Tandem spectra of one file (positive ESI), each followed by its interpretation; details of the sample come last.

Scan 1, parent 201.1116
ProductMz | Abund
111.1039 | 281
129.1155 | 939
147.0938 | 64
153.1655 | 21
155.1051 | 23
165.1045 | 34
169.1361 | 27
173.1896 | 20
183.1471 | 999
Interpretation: Tentative composition C10H17O4+. A better scan would help confirm this. Much of the strong signal is not assigned to this ion. Eluted at 5.3 min.

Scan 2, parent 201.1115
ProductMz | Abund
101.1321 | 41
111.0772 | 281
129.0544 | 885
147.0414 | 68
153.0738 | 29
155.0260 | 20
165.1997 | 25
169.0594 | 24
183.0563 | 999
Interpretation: Tentative composition C10H17O4+. A better scan would help confirm this. Much of the strong signal is not assigned to this ion. Eluted at 5.4 min.

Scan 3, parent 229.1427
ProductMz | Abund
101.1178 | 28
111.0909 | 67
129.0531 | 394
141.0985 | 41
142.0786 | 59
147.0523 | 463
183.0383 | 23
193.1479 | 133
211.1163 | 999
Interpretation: Tentative composition C12H21O4+. A better scan would help confirm this. Much of the strong signal is not assigned to this ion. Eluted at 5.4 min.

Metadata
Source: Homo sapiens
Mass spectrometer: LTQ Orbitrap Velos (Thermo Scientific)
Sample: material: maternal plasma
Study: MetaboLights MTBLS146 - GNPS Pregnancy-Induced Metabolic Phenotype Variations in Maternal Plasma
